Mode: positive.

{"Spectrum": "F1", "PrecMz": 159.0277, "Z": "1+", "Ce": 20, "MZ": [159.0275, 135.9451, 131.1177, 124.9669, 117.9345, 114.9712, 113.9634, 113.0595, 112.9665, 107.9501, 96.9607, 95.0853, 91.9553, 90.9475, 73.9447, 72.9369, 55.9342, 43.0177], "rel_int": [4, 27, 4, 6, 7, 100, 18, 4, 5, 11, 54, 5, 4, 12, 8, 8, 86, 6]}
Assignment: Ion formula C5H4N4NaO+; adduct and structure open. This ion alone may not settle the call. Some main peaks are unassigned, so the spectrum may be mixed. The spectrum may be mixed. RT = 104 s

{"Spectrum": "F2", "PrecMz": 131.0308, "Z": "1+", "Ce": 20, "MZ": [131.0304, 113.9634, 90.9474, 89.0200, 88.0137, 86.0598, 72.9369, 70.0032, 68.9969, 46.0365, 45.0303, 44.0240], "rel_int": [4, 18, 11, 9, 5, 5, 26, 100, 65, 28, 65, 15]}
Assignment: Losses from the precursor: C3H2O3 to 45.0303. No formula scored well. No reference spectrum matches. RT = 108 s

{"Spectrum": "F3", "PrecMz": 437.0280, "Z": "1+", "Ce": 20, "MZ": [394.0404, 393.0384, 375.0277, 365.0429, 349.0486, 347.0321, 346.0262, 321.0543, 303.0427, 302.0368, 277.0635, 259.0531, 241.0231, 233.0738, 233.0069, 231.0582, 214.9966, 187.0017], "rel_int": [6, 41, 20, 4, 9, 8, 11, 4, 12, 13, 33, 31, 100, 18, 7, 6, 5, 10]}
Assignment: Formula candidates: C17H13N2O10S+, score 0.09. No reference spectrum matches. RT = 110 s

{"Spectrum": "F4", "PrecMz": 130.0498, "Z": "1+", "Ce": 20, "MZ": [130.0497, 84.0442], "rel_int": [14, 100], "ann": ["precursor", "C4H6NO+ loss of CH2O2"]}
Assignment: Ion C5H8NO3+, likely [M+H]+ of C5H7NO3; structure open. RT = 116 s.
Ranked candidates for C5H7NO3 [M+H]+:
- Pyroglutamic acid, O=C1CCC(C(=O)O)N1 0.11
- other 0.89

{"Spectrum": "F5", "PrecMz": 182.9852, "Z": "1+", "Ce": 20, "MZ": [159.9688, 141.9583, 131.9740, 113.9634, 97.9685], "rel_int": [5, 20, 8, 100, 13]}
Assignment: Reads as inorganic or metal-containing ion. RT = 147 s

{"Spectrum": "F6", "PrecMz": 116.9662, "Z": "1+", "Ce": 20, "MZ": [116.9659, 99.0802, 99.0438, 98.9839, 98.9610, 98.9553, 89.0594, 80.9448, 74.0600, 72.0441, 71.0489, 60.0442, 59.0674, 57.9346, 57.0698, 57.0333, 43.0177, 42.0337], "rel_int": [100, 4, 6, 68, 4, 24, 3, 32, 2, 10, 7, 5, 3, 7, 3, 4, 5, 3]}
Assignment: Losses from the precursor: H2O to 98.9553, 2 H2O to 80.9448. No formula scored well. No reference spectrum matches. RT = 153 s

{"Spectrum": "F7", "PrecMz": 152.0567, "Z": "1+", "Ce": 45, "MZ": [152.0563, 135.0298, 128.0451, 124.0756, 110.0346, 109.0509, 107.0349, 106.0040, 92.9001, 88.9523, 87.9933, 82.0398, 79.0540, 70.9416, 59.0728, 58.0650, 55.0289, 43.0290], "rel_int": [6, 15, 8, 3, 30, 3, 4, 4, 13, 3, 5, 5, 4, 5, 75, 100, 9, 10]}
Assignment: Ion formula C5H6N5O+; adduct and structure open. May be an in-source fragment. Some main peaks are unassigned, so the spectrum may be mixed. RT = 179 s

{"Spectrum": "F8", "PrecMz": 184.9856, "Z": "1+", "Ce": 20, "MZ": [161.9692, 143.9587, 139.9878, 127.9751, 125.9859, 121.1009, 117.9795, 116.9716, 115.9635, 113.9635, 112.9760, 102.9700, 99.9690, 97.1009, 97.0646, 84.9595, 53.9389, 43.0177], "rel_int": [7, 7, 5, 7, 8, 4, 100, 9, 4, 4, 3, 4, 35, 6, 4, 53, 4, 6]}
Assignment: Reads as inorganic or metal-containing ion. RT = 203 s

{"Spectrum": "F9", "PrecMz": 123.0805, "Z": "1+", "Ce": 45, "MZ": [123.0802, 108.0566, 105.0030, 96.0442, 95.0853, 95.0489, 86.9925, 81.0696, 80.0492, 79.0540, 68.9819, 67.0540, 56.9646, 55.0540, 53.0384, 43.0177, 42.0338, 41.0384], "rel_int": [58, 13, 43, 35, 13, 48, 53, 67, 100, 70, 23, 67, 24, 42, 21, 90, 13, 37], "ann": ["precursor", "C7H8O+•", "", "", "C7H11+ loss of CO", "C6H7O+ loss of C2H4", "", "C6H9+ loss of C2H2O", "", "C6H7+ loss of C2H4O", "", "C5H7+ loss of C3H4O", "", "C4H7+ loss of C4H4O", "C4H5+ loss of C4H6O", "C2H3O+ loss of C6H8", "", "C3H5+ loss of C5H6O"]}
Assignment: Ion C8H11O+, likely [M+H]+ of C8H10O; structure open. RT = 211 s.
Ranked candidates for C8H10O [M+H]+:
- 1-Phenylethanol, CC(O)c1ccccc1 0.05
- 2,6-Xylenol, Cc1cccc(C)c1O 0.04
- 2,3-dimethylphenol, Cc1cccc(O)c1C 0.04
- 3,4-Xylenol, Cc1ccc(O)cc1C 0.03
- other 0.84

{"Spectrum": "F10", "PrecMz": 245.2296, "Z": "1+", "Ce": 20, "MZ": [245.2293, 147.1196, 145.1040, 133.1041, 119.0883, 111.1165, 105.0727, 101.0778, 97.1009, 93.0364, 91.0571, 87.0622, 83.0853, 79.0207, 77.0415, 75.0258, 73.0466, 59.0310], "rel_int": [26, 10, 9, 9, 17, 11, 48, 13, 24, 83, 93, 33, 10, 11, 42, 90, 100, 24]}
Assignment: No formula scored well. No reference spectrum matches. RT = 221 s

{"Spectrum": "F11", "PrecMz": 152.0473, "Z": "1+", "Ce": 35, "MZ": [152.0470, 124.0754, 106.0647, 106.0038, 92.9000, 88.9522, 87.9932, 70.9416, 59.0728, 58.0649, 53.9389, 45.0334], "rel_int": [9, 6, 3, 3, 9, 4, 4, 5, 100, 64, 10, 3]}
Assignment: Small ions: 58.0649 C3H8N+. Formula candidates: C5H11ClNO2+, score 0.28. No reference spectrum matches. RT = 230 s

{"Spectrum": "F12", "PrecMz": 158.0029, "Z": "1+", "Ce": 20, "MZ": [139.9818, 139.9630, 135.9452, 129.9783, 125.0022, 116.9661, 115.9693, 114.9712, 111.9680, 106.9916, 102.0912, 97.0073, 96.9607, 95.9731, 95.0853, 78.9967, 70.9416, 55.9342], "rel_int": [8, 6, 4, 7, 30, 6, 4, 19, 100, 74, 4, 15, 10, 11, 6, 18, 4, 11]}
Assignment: Reads as inorganic or metal-containing ion. This scan alone may not settle the call. RT = 249 s

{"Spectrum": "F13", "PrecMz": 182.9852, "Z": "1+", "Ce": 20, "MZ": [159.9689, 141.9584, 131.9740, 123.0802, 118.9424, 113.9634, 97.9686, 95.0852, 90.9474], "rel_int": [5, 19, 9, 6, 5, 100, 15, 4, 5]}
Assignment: Reads as inorganic or metal-containing ion. RT = 300 s

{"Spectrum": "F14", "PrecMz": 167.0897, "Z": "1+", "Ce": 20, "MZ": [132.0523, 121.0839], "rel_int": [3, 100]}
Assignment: Ion formula C9H12NO2+; adduct and structure open. What was isolated is the M+1 isotope of that ion. RT = 313 s

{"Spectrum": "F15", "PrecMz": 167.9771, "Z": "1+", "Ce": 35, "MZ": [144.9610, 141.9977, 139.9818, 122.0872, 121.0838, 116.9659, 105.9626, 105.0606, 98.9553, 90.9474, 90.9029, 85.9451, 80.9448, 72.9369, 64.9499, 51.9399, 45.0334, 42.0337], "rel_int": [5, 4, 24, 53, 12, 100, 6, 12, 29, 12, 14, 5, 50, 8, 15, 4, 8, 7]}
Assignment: Reads as inorganic or metal-containing ion. RT = 346 s

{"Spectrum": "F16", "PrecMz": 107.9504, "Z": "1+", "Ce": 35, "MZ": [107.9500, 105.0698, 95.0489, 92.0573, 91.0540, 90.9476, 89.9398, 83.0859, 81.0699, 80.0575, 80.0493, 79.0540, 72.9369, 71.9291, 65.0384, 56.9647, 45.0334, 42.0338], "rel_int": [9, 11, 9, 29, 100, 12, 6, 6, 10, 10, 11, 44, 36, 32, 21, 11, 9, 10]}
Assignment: Losses from the precursor: 2 H2O to 71.9291. No formula scored well. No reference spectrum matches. RT = 349 s

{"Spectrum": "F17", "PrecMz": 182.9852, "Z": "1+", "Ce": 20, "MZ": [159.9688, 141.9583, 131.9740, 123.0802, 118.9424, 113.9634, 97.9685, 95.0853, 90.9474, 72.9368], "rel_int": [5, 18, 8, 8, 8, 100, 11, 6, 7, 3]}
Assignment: Reads as inorganic or metal-containing ion. The spectrum may be mixed. RT = 355 s

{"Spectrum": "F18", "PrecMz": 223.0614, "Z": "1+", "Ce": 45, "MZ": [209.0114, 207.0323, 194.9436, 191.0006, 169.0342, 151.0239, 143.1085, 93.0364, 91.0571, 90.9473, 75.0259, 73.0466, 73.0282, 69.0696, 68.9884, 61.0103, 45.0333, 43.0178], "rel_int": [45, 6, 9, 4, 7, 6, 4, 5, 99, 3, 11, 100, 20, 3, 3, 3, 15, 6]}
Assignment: Reads as aluminium adduct ion (AlC4H12N4O5+). RT = 400 s

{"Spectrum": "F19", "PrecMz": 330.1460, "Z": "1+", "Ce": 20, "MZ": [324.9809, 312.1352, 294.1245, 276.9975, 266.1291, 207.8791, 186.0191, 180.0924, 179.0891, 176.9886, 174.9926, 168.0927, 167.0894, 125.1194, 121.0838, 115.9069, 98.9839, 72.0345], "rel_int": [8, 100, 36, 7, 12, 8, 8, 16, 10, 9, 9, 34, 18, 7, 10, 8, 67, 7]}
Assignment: Losses from the precursor: H2O to 312.1352, 2 H2O to 294.1245, CH2O2 + H2O to 266.1291, C6H10O5 to 168.0927. Formula candidates: C12H25N3NaO4S+, score 0.19. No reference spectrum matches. RT = 436 s

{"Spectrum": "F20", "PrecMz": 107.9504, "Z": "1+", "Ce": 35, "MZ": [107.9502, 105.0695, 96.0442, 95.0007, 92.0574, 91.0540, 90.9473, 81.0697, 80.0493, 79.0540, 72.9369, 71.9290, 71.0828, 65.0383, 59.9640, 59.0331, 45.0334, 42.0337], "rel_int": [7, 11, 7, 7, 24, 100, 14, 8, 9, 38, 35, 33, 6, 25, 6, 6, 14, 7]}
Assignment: Losses from the precursor: 2 H2O to 71.9290. No formula scored well. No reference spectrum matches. RT = 452 s

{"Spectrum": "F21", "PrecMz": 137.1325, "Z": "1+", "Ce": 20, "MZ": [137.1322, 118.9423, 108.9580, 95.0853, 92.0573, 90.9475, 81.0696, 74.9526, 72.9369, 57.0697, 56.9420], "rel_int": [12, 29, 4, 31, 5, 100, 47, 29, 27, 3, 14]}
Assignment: Ion formula C10H17+; adduct and structure open. This scan alone may not settle the call. Some main peaks are unassigned, so the spectrum may be mixed. The spectrum may be mixed. RT = 463 s

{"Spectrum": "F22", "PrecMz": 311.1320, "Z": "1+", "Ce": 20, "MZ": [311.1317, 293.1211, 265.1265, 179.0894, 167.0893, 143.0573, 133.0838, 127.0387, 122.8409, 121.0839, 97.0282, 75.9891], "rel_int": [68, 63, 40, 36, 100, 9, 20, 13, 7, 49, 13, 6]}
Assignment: Losses from the precursor: H2O to 293.1211, CH2O2 to 265.1265, C5H8O4 to 179.0894. Small ions: 127.0387 C6H7O3+, 97.0282 C5H5O2+. No formula scored well. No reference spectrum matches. RT = 469 s

{"Spectrum": "F23", "PrecMz": 123.0804, "Z": "1+", "Ce": 20, "MZ": [123.0802, 105.0030, 100.0244, 95.0853, 95.0489, 88.0229, 86.9925, 81.0696, 80.0493, 79.0540, 79.0176, 75.0297, 70.0123, 67.0540, 61.0071, 56.9646, 43.0177, 42.0337], "rel_int": [100, 5, 1, 7, 5, 6, 6, 17, 1, 2, 20, 2, 8, 6, 2, 3, 2, 2], "ann": ["precursor", "", "", "C7H11+ loss of CO", "C6H7O+ loss of C2H4", "", "", "C6H9+ loss of C2H2O", "", "C6H7+ loss of C2H4O", "C5H3O+ loss of C3H8", "", "", "C5H7+ loss of C3H4O", "", "", "C2H3O+ loss of C6H8", ""]}
Assignment: Ion C8H11O+, likely [M+H]+ of C8H10O; structure open. RT = 491 s

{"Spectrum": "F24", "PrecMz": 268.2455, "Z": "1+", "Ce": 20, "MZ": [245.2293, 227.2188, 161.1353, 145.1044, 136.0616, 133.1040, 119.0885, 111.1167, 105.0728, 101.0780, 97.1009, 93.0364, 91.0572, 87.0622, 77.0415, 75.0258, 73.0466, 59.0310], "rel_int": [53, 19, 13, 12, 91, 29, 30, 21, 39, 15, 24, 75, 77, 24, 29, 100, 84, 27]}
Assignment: No formula scored well. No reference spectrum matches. RT = 497 s

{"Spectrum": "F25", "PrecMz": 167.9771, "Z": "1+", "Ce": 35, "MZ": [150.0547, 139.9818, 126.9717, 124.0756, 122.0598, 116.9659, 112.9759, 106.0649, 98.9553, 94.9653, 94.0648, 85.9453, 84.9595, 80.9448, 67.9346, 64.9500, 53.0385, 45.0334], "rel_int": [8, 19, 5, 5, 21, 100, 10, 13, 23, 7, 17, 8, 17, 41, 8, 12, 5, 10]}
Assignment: Reads as inorganic or metal-containing ion. RT = 542 s

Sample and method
Sample origin: Homo sapiens
Mass spectrometer: Thermo Orbitrap Fusion Lumos Tribrid
Study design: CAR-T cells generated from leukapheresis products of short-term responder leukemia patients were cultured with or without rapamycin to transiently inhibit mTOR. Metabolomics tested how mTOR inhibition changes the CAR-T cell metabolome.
Sample: method: reversed-phase positive mode; health: leukemia, short-term responder to CD19 CAR T therapy; material: CAR-T cells; treatment: untreated control; outcome: Short term responders
Study: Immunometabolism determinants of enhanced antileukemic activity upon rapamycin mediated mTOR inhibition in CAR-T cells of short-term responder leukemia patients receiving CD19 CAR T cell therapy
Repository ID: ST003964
